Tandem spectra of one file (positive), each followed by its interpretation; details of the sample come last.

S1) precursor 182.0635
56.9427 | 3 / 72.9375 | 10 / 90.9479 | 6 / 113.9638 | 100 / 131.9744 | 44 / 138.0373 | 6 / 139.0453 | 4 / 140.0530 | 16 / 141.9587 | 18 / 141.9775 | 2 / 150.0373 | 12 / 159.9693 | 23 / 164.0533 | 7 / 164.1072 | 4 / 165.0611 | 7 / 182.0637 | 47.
Mass differences fit CH4O to 150.0373, C2H2O to 140.0530. It comes off at 42 s.

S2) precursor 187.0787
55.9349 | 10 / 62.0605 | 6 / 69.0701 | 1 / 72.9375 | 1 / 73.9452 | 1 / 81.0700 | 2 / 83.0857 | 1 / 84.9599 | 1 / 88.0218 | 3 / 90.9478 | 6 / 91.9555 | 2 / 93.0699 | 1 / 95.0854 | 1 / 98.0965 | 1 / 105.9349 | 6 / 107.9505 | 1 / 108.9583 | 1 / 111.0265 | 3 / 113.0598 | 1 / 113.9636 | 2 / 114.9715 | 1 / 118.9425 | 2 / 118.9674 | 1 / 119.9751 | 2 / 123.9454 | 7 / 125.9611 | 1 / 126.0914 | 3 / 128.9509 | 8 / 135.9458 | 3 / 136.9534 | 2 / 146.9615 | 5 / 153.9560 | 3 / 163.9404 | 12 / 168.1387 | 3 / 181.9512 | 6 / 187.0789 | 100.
Reads as iron adduct ion (FeC8H19O+). Estimated probability 0.86. It comes off at 43 s.

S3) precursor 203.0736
56.9655 | 5 / 60.0452 | 13 / 62.0609 | 13 / 62.9905 | 3 [CH3OS+] / 66.8806 | 3 / 69.0703 | 3 [C5H9+] / 79.0547 | 5 [C6H7+] / 81.0701 | 3 [C6H9+] / 83.0498 | 5 [C5H7O+] / 84.9601 | 4 / 95.0856 | 6 [C7H11+] / 97.0649 | 3 [C6H9O+] / 102.0918 | 19 / 103.0953 | 3 / 105.0703 | 5 [C8H9+ (loss of CH6O3S)] / 107.0857 | 35 [C8H11+ (loss of CH4O3S)] / 109.0465 | 3 / 109.1019 | 3 [C8H13+ (loss of CH2O3S)] / 111.0447 | 17 [C6H7O2+ (loss of C3H8OS)] / 123.1175 | 14 [C9H15+ (loss of SO3)] / 125.0605 | 5 [C7H9O2+ (loss of C2H6OS)] / 129.0549 | 3 [C6H9O3+ (loss of C3H6S)] / 135.0807 | 3 [C9H11O+ (loss of H4O2S)] / 139.9822 | 4 / 151.0760 | 4 [C9H11O2+ (loss of H4OS)] / 153.0919 | 12 [C9H13O2+ (loss of H2OS)] / 157.0685 | 20 [C8H13OS+ (loss of CH2O2)] / 159.0334 | 5 / 161.0967 | 6 / 180.9122 | 3 / 185.0131 | 15 / 185.0638 | 24 [C9H13O2S+ (loss of H2O)] / 190.8004 | 3 / 203.0737 | 100 [C9H15O3S+ (precursor)].
Best ion formula, uncertain: C9H15O3S+. Estimated probability 0.81. It comes off at 45 s.

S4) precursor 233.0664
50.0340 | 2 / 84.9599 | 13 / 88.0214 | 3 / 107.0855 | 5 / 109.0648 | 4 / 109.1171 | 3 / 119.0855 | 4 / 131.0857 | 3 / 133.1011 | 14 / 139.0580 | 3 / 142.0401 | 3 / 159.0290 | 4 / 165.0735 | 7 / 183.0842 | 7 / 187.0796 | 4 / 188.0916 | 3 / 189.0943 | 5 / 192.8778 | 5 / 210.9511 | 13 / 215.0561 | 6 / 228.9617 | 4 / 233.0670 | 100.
Mass differences fit H2O to 215.0561. It comes off at 48 s.

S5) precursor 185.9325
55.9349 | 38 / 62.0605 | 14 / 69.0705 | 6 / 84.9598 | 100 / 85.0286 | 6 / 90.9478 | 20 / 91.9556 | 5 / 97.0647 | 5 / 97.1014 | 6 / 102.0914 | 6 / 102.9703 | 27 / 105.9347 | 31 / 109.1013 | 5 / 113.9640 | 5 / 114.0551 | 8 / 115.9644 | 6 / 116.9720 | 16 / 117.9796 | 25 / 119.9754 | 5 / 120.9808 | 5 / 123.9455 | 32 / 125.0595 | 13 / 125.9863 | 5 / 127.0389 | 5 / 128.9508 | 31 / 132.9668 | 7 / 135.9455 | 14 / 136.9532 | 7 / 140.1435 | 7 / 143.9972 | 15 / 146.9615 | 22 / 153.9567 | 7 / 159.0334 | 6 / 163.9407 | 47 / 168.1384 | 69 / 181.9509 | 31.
Reads as inorganic or metal-containing ion. Estimated probability 0.65. It comes off at 48 s.

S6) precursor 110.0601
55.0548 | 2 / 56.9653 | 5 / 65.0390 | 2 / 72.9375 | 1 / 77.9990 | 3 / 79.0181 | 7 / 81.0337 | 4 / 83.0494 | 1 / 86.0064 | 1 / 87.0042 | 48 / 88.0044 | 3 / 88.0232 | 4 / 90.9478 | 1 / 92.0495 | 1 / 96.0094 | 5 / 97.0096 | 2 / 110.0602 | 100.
Best ion formula, uncertain: C6H8NO+. May be an in-source fragment. It comes off at 49 s.

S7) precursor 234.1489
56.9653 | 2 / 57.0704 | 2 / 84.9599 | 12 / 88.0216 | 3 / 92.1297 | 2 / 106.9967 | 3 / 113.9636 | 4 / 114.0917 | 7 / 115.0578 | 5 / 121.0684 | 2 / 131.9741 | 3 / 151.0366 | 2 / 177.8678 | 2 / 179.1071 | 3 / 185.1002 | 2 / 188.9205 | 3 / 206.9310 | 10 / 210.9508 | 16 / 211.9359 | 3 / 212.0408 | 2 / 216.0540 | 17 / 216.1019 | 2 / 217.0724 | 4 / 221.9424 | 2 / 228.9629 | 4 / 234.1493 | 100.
Best ion formula, uncertain: C14H20NO2+. It comes off at 64 s.

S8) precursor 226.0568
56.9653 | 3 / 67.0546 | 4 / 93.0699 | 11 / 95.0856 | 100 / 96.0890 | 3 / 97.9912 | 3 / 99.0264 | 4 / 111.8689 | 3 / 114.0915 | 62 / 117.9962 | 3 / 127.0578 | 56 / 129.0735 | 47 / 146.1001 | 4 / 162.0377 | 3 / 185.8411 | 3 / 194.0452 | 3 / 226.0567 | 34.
Candidate ion formulas, none certain: C7H16NO3S2+ 0.69. The first would be C7H15NO3S2 as [M+H]+. Under C7H16NO3S2+: fragments: 129.0735 C7H13S+, 127.0578 C7H11S+, 114.0915 C6H12NO+, 95.0856 C7H11+, 93.0699 C7H9+. It comes off at 68 s.

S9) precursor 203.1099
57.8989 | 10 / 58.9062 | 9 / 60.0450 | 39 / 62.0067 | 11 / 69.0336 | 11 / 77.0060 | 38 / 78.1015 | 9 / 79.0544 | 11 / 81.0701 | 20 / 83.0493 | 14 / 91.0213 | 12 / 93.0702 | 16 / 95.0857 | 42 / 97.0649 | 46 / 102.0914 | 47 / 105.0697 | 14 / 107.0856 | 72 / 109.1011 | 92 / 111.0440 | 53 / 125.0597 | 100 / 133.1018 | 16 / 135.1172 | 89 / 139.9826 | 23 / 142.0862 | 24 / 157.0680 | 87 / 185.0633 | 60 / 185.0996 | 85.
Mass differences fit H2O to 185.0996, C2H6O to 157.0680. Fragments with one fitting formula: 109.1011 C8H13+, 95.0857 C7H11+, 81.0701 C6H9+. It comes off at 70 s.

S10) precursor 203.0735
60.0448 | 14 / 61.9671 | 6 / 77.0059 | 26 [C2H5OS+] / 79.0544 | 12 [C6H7+] / 81.0702 | 14 [C6H9+] / 83.0491 | 13 [C5H7O+] / 84.9603 | 6 / 93.0699 | 27 [C7H9+] / 95.0856 | 35 [C7H11+] / 97.0648 | 24 [C6H9O+] / 102.0915 | 32 / 105.0703 | 9 [C8H9+ (loss of CH6O3S)] / 107.0856 | 59 [C8H11+ (loss of CH4O3S)] / 107.1418 | 6 / 109.1013 | 34 [C8H13+ (loss of CH2O3S)] / 111.0444 | 40 [C6H7O2+ (loss of C3H8OS)] / 123.1168 | 9 [C9H15+ (loss of SO3)] / 125.0597 | 58 [C7H9O2+ (loss of C2H6OS)] / 135.1168 | 35 / 139.0588 | 9 [C8H11S+ (loss of CH2O2 + H2O)] / 142.0863 | 32 / 153.0915 | 26 [C9H13O2+ (loss of H2OS)] / 157.0687 | 70 [C8H13OS+ (loss of CH2O2)] / 161.1408 | 6 / 175.0280 | 9 / 183.8703 | 6 / 185.0631 | 67 [C9H13O2S+ (loss of H2O)] / 185.0994 | 33 / 189.0070 | 8 / 203.0736 | 100 [C9H15O3S+ (precursor)].
Likely formula C9H14O3S ([M+H]+, ion C9H15O3S+). Estimated probability 0.80. It comes off at 74 s.

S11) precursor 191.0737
62.9823 | 4 / 77.0058 | 2 / 79.0545 | 3 / 81.0701 | 4 / 93.0701 | 5 [C7H9+ (loss of CH6O3S)] / 95.0856 | 5 [C7H11+ (loss of CH4O3S)] / 111.0263 | 4 [C6H7S+ (loss of C2H8O3)] / 113.0421 | 8 [C6H9S+ (loss of C2H6O3)] / 116.9664 | 4 / 123.0806 | 3 / 127.0581 | 3 / 139.9824 | 5 / 145.0684 | 38 [C7H13OS+ (loss of CH2O2)] / 146.0716 | 3 / 149.9408 | 5 / 164.1073 | 2 / 167.9772 | 8 / 173.0634 | 100 [C8H13O2S+ (loss of H2O)] / 174.0668 | 3 / 191.0720 | 10 [C8H15O3S+ (precursor)].
Best ion formula, uncertain: C8H15O3S+. Estimated probability 0.65. It comes off at 75 s.

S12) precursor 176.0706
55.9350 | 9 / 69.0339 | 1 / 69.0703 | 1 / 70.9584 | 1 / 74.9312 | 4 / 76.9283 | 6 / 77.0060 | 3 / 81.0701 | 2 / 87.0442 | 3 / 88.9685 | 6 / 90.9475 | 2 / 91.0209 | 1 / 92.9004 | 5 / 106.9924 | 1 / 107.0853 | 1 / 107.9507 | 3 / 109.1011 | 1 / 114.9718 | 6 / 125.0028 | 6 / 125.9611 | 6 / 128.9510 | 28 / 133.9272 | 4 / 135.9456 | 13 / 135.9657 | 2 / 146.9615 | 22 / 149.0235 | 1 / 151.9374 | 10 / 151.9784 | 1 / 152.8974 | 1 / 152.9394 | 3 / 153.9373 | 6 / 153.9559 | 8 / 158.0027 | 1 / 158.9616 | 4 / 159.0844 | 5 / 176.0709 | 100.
Best ion formula, uncertain: C10H10NO2+. It comes off at 78 s.

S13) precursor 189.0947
62.9904 | 3 / 67.0547 | 6 [C5H7+] / 73.0289 | 3 / 76.9283 | 2 / 77.0059 | 6 [C2H5OS+] / 79.0544 | 6 [C6H7+] / 81.0704 | 2 / 91.0543 | 3 / 93.0699 | 17 [C7H9+ (loss of C2H8O2S)] / 95.0857 | 18 [C7H11+ (loss of C2H6O2S)] / 107.9061 | 10 / 109.1014 | 10 [C8H13+ (loss of CH4O2S)] / 111.0442 | 2 / 113.9634 | 2 / 119.0859 | 11 [C9H11+ (loss of H6O2S)] / 121.1014 | 40 [C9H13+ (loss of H4O2S)] / 125.9168 | 3 / 143.9274 | 4 / 145.0685 | 27 [C7H13OS+ (loss of C2H4O)] / 148.9327 | 6 / 153.0735 | 14 [C9H13S+ (loss of 2 H2O)] / 162.0549 | 4 / 165.9813 | 2 / 166.9436 | 27 / 171.0477 | 6 / 171.0841 | 100 [C9H15OS+ (loss of H2O)] / 172.0881 | 4 / 189.0952 | 78 [C9H17O2S+ (precursor)].
Best ion formula, uncertain: C9H17O2S+. Estimated probability 0.61. It comes off at 79 s.

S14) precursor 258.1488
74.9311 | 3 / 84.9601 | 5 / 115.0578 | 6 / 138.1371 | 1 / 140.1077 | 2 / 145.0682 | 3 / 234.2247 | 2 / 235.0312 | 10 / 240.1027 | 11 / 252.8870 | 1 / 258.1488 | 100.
Best ion formula, uncertain: C16H20NO2+. This scan alone may not settle the call. It comes off at 79 s.

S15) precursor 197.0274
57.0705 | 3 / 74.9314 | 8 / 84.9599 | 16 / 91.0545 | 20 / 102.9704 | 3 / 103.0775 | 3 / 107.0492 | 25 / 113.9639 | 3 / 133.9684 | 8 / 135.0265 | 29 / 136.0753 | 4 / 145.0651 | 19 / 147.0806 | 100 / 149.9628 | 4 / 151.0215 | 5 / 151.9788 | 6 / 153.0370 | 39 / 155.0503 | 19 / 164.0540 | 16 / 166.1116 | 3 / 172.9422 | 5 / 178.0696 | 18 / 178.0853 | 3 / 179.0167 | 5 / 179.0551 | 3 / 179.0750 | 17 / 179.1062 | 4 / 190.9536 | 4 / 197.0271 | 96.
Mass differences fit CO2 to 153.0370. Fragments with one fitting formula: 91.0545 C7H7+. It comes off at 80 s.

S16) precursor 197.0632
70.0655 | 3 / 73.0287 | 4 [C3H5O2+] / 74.0969 | 4 / 74.9313 | 19 / 77.0058 | 4 / 84.9599 | 16 / 91.0544 | 6 [C7H7+] / 102.9701 | 4 / 107.0493 | 26 [C7H7O+ (loss of C3H6OS)] / 107.0857 | 5 [C8H11+ (loss of C2H2O2S)] / 113.9645 | 3 / 115.9574 | 4 / 117.0706 | 4 / 119.0853 | 12 [C9H11+ (loss of CH2O2S)] / 126.9557 | 5 / 133.9681 | 15 / 135.0261 | 17 [C8H7S+ (loss of C2H6O2)] / 135.0805 | 5 [C9H11O+ (loss of CH2OS)] / 136.0761 | 5 / 137.0062 | 5 [C7H5OS+ (loss of C3H8O)] / 142.0328 | 3 / 145.0649 | 19 [C10H9O+ (loss of H4OS)] / 145.0886 | 4 / 147.0807 | 100 [C10H11O+ (loss of H2OS)] / 149.0413 | 4 / 151.9784 | 4 / 152.0530 | 30 / 153.0372 | 15 [C8H9OS+ (loss of C2H4O)] / 153.0599 | 6 / 155.0503 | 6 / 164.0530 | 32 / 178.0692 | 21 / 178.0865 | 5 / 178.1219 | 5 / 179.0744 | 14 / 197.0632 | 92 [C10H13O2S+ (precursor)].
Best ion formula, uncertain: C10H13O2S+. Estimated probability 0.57. It comes off at 82 s.

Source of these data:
Source given for the study: environmental samples
MS platform: Q Exactive
Preparation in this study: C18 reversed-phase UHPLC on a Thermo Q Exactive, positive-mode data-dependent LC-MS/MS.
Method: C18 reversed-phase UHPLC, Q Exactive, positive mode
Data set: EMP 500 Metabolomics
Accession: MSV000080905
